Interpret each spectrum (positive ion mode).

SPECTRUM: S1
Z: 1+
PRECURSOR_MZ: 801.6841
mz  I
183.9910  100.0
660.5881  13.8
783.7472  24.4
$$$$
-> Tentative composition C46H94N2O6P+. Another ion of the same compound would help confirm this. Retention 63.8 min.

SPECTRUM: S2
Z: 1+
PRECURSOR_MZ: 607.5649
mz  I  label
95.0857  42.5  C7H11+
97.1014  24.6  C7H13+
109.1013  29.7  C8H13+
111.1169  12.5  C8H15+
123.1169  18.1  C9H15+
137.1326  8.4  C10H17+
151.1482  3.8  C11H19+
249.2575  4.3  C18H33+
267.2683  15.2  C18H35O+
607.5656  100.0  C39H75O4+ (precursor)
$$$$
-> Ion formula C39H75O4+; adduct and structure open. Likely class: Glycerolipids. (p = 1.00). Retention 64.4 min.

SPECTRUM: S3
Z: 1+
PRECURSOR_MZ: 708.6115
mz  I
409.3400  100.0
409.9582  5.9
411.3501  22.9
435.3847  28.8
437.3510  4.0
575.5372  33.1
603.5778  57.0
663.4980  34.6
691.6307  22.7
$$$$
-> Ion formula C43H82NO6+; adduct and structure open. A better scan would help confirm this. Retention 64.3 min.

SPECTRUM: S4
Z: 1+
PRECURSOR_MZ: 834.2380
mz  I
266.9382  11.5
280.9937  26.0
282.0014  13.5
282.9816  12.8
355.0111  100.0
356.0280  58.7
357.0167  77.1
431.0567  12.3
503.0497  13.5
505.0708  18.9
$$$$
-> Likely siloxane background ion. A better scan would help confirm this. (p = 0.93). Retention 64.3 min.

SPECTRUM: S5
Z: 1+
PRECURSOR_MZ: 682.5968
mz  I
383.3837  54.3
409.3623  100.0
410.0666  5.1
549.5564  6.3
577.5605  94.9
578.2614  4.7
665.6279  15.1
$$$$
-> Ion formula C41H80NO6+; adduct and structure open. A better scan would help confirm this. Much of the strong signal is not assigned to this ion. Retention 64.1 min.

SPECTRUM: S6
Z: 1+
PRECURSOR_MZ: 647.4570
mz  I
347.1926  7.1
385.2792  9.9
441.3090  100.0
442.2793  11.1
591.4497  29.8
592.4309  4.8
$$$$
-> Ion formula C42H64O3P+; adduct and structure open. A better scan would help confirm this. Retention 64.5 min.

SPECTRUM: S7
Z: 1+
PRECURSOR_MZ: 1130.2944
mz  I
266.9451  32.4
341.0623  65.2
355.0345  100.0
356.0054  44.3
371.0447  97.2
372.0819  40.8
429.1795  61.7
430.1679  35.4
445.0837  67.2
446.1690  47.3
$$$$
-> Likely siloxane background ion. A better scan would help confirm this. (p = 0.93). Retention 63.8 min.

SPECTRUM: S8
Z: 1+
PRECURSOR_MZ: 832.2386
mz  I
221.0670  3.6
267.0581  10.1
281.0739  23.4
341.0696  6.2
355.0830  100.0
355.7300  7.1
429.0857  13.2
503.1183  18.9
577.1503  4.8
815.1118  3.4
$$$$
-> Likely siloxane background ion. A better scan would help confirm this. (p = 0.93). Retention 64.3 min.

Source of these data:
Source: Mus musculus
Acquired on: LTQ Orbitrap Velos Pro
This injection: time: 2 days; method: lipidomics LC-MS/MS positive mode, LTQ Orbitrap Velos Pro; material: lung
Dataset: Mouse lung lipidomics response to a wild type infectious clone of H7N9 Influenza virus and mutants
Tags: omics, lipidomics, H7N9
